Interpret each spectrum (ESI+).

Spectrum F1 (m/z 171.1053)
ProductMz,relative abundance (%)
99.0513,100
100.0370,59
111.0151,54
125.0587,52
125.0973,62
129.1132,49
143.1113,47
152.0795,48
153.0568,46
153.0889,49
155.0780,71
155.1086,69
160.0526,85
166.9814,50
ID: Neutral losses: CO to 143.1113. tR 1.1 min.

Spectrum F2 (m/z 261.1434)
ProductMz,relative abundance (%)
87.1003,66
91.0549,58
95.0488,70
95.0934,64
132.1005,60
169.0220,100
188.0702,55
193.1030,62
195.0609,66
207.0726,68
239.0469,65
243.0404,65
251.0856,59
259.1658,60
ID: Neutral losses: C5H7NO3 to 132.1005. Best ion formula, uncertain: C11H21N2O5+. This spectrum alone may not be enough to confirm it. Much of the strong signal is not assigned to this ion. tR 1.1 min.

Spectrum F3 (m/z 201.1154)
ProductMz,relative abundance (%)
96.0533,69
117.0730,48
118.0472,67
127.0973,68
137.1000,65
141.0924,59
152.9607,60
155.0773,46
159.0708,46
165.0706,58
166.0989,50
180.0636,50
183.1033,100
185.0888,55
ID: Neutral losses: CH2O2 + H2O to 137.1000. Best ion formula, uncertain: C10H17O4+. A better scan would help confirm this. Much of the strong signal is not assigned to this ion. tR 1.2 min.

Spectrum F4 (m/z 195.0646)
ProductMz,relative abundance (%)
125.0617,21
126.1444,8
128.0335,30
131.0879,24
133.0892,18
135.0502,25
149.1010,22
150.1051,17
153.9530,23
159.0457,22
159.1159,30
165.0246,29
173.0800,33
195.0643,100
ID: Best ion formula, uncertain: C8H12NaO4+. This ion alone may not settle the call. tR 1.5 min.

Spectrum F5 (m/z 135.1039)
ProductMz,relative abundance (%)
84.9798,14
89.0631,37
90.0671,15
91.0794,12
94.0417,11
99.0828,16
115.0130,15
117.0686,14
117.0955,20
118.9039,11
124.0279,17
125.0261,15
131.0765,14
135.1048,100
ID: Neutral losses: 2 H2O to 99.0828. tR 0.8 min.

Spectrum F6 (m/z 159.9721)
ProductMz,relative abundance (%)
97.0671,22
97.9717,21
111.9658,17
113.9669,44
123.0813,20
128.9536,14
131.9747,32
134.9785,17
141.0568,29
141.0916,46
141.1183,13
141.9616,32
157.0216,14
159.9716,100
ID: Neutral losses: H2O to 141.9616, CH2O2 to 113.9669. Best ion formula, uncertain: C4H2NO4S+. This spectrum alone may not be enough to confirm it. Much of the strong signal is not assigned to this ion. tR 0.8 min.

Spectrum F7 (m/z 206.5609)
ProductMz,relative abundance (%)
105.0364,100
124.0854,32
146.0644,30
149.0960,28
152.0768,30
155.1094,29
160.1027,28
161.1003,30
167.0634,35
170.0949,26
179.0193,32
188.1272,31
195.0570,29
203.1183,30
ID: Not annotated. tR 1.4 min.

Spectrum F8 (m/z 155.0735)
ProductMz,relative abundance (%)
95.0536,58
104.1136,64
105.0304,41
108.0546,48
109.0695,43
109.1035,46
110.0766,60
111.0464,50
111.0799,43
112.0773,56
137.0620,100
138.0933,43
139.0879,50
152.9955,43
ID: Neutral losses: H2O to 137.0620. Low-mass fragments fit 111.0464 C6H7O2+. tR 1.4 min.

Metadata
Source: Homo sapiens
Instrument: maXis
Preparation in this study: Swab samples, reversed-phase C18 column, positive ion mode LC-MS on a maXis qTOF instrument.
Material: skin swab, head
Method: C18 column, positive mode, maXis
Data set: Surferbiome Morocco
